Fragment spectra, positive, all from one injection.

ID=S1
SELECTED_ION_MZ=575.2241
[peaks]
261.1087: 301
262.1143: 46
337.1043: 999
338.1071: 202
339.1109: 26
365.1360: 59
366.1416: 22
Best ion formula, uncertain: C31H36NaO9+. Confidence 0.60. It comes off at 4.4 min.
Annotated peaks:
m/z 261.1087 C13H18NaO4+

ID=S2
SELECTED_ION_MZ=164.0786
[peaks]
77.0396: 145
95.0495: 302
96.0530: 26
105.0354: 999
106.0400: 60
Ion formula C10H11O2+; adduct and structure open. The selected precursor is its M+1 isotope peak. Confidence 0.97. It comes off at 4.5 min.

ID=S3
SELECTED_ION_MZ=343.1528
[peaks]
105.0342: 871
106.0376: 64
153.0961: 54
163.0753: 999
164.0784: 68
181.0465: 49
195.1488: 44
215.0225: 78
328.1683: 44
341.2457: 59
[M+H]+ of C20H22O5; best candidate, uncertain: Di(propylene glycol) dibenzoate, CC(COCC(C)OC(=O)c1ccccc1)OC(=O)c1ccccc1. Likely class: Benzene and substituted derivatives. Confidence 0.60. It comes off at 4.1 min.
Chance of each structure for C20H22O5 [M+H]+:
Di(propylene glycol) dibenzoate, CC(COCC(C)OC(=O)c1ccccc1)OC(=O)c1ccccc1, p=60%
2-(2-benzoyloxypropoxy)propyl benzoate, CC(COC(=O)c1ccccc1)OCC(C)OC(=O)c1ccccc1, p=11%
3-(3-benzoyloxypropoxy)propyl benzoate, O=C(OCCCOCCCOC(=O)c1ccccc1)c1ccccc1, p=10%
2-(1-benzoyloxypropan-2-yloxy)propyl benzoate, CC(COC(=O)c1ccccc1)OC(C)COC(=O)c1ccccc1, p=9%
something else, p=10%
Annotated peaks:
m/z 105.0342 C7H5O+
m/z 163.0753 C10H11O2+

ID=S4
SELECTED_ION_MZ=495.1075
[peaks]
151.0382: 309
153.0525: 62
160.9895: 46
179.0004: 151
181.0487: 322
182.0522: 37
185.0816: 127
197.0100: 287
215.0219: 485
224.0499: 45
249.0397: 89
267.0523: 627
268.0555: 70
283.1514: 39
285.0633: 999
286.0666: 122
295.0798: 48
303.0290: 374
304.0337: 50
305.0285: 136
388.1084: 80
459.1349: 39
Tentative formulas, best first: C21H23N2O10S+ (score 0.23, explains 100%). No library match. It comes off at 3.8 min.

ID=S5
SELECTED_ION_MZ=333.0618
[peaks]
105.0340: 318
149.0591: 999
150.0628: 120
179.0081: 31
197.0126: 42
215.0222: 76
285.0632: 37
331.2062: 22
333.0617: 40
[M+Na]+ of C12H14N4O4S, probably Sulfadimethoxine, COc1cc(NS(=O)(=O)c2ccc(N)cc2)nc(OC)n1. Likely class: Benzene and substituted derivatives. This ion alone may not settle the call. Confidence 0.73. It comes off at 3.9 min.
Annotated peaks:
m/z 105.0340 C7H5O+
m/z 333.0617 C12H14N4NaO4S+ precursor

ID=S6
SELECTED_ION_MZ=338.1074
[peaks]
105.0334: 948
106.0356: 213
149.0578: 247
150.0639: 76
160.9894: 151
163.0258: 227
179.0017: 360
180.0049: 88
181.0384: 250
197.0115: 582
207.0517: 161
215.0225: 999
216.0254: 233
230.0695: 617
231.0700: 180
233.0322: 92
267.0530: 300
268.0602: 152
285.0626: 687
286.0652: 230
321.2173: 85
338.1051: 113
Best ion formula, uncertain: C18H18NaO5+. The selected precursor is its M+1 isotope peak. It comes off at 3.8 min.

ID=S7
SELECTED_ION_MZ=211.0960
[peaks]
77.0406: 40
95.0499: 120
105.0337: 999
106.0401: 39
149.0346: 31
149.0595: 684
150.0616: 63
[M+H]+ of C11H14O4, probably 2-(2-Hydroxyethoxy)ethyl benzoate, O=C(OCCOCCO)c1ccccc1. Likely class: Benzene and substituted derivatives. Confidence 0.76. It comes off at 4.0 min.
Chance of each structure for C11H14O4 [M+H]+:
2-(2-Hydroxyethoxy)ethyl benzoate, O=C(OCCOCCO)c1ccccc1, p=76%
something else, p=24%
Annotated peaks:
m/z 95.0499 C6H7O+
m/z 105.0337 C7H5O+ benzoyl
m/z 149.0595 C9H9O2+ (piece *CCOC(=O)c1ccccc1)

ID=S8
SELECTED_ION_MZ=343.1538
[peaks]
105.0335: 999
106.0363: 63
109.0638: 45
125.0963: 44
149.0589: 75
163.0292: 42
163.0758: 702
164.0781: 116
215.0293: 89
[M+H]+ of C20H22O5; best candidate, uncertain: Di(propylene glycol) dibenzoate, CC(COCC(C)OC(=O)c1ccccc1)OC(=O)c1ccccc1. Likely class: Benzene and substituted derivatives. Confidence 0.59. It comes off at 4.5 min.
Chance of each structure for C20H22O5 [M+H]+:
Di(propylene glycol) dibenzoate, CC(COCC(C)OC(=O)c1ccccc1)OC(=O)c1ccccc1, p=59%
2-(2-benzoyloxypropoxy)propyl benzoate, CC(COC(=O)c1ccccc1)OCC(C)OC(=O)c1ccccc1, p=11%
3-(3-benzoyloxypropoxy)propyl benzoate, O=C(OCCCOCCCOC(=O)c1ccccc1)c1ccccc1, p=10%
2-(1-benzoyloxypropan-2-yloxy)propyl benzoate, CC(COC(=O)c1ccccc1)OC(C)COC(=O)c1ccccc1, p=9%
something else, p=11%
Annotated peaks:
m/z 105.0335 C7H5O+
m/z 109.0638 C7H9O+
m/z 125.0963 C8H13O+
m/z 149.0589 C9H9O2+
m/z 163.0758 C10H11O2+

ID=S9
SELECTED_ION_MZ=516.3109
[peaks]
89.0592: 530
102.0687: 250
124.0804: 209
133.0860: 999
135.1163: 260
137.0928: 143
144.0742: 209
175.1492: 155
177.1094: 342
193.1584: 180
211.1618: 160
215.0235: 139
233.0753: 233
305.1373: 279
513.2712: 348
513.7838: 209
Best ion formula, uncertain: C26H46NO9+. A better scan would help confirm this. Confidence 0.71. It comes off at 4.0 min.
Annotated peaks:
m/z 89.0592 C4H9O2+
m/z 133.0860 C6H13O3+
m/z 135.1163 C10H15+
m/z 175.1492 C13H19+
m/z 193.1584 C13H21O+

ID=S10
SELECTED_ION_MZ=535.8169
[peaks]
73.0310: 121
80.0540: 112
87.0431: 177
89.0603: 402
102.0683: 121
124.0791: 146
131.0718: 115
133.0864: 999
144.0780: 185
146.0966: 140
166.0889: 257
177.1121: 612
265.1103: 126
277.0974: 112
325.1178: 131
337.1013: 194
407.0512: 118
By mass alone: 89.0603 C4H9O2+, 87.0431 C4H7O2+. No formula scored well. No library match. It comes off at 4.0 min.

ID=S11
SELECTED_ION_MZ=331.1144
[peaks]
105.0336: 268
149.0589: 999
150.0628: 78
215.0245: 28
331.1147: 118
Likely formula C16H20O6 ([M+Na]+, ion C16H20NaO6+). Confidence 0.84. It comes off at 4.8 min.
Chance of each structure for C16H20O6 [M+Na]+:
2-[2-(2-prop-2-enoyloxyethoxy)ethoxy]ethyl benzoate, C=CC(=O)OCCOCCOCCOC(=O)c1ccccc1, p=9%
CCOC(=O)CC1(C2(c3ccccc3)OCCO2)OCCO1, p=8%
something else, p=83%
Annotated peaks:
m/z 105.0336 C7H5O+
m/z 331.1147 C16H20NaO6+ precursor

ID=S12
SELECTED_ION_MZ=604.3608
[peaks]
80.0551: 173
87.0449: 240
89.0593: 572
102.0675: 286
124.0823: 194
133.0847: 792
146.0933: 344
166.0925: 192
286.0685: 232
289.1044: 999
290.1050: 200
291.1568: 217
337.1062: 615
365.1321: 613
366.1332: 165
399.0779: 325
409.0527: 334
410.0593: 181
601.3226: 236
By mass alone: 89.0593 C4H9O2+, 87.0449 C4H7O2+. No formula scored well. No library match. It comes off at 4.1 min.

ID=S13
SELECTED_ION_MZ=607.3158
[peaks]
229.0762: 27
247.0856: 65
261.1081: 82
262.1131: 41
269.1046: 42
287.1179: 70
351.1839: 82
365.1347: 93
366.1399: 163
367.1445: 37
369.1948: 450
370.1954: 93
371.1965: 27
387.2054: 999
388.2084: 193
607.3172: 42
Likely formula C33H42N4O7 ([M+H]+, ion C33H43N4O7+). A better scan would help confirm this. Confidence 0.72. It comes off at 4.7 min.
Annotated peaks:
m/z 261.1081 C10H17N2O6+
m/z 287.1179 C19H15N2O+
m/z 607.3172 C33H43N4O7+ precursor

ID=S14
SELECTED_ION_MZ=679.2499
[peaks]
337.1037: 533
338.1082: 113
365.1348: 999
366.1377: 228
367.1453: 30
Tentative formulas, best first: C29H43O18+ (score 0.14, explains 96%). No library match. It comes off at 4.2 min.

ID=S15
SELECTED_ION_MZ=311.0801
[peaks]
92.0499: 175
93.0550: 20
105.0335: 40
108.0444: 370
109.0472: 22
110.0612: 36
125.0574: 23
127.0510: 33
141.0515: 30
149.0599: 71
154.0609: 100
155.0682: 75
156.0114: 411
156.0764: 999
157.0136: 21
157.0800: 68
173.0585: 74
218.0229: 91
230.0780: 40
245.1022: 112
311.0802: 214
[M+H]+ of C12H14N4O4S, probably Sulfadimethoxine, COc1cc(NS(=O)(=O)c2ccc(N)cc2)nc(OC)n1. Likely class: Benzene and substituted derivatives. Confidence 0.79. It comes off at 3.9 min.
Chance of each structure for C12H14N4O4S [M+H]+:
Sulfadimethoxine, COc1cc(NS(=O)(=O)c2ccc(N)cc2)nc(OC)n1, p=79%
sulphamoprine, COc1cc(OC)nc(NS(=O)(=O)c2ccc(N)cc2)n1, p=9%
Sulfadoxine, COc1ncnc(NS(=O)(=O)c2ccc(N)cc2)c1OC, p=5%
something else, p=7%
Annotated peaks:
m/z 92.0499 C6H6N+ (piece *c1ccc(N)cc1)
m/z 108.0444 C6H6NO+
m/z 149.0599 C9H9O2+
m/z 154.0609 C6H8N3O2+ (piece *Nc1cc(OC)nc(OC)n1)
m/z 156.0114 C6H6NO2S+ (piece *S(=O)(=O)c1ccc(N)cc1)
m/z 156.0764 C6H10N3O2+ (piece *Nc1cc(OC)nc(OC)n1)
m/z 218.0229 C6H8N3O4S+ (piece *S(=O)(=O)Nc1cc(OC)nc(OC)n1)
m/z 245.1022 C12H13N4O2+ (H2O2S lost)
m/z 311.0802 C12H15N4O4S+ precursor

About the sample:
Organism or sample type: Homo sapiens
MS platform: maXis
Preparation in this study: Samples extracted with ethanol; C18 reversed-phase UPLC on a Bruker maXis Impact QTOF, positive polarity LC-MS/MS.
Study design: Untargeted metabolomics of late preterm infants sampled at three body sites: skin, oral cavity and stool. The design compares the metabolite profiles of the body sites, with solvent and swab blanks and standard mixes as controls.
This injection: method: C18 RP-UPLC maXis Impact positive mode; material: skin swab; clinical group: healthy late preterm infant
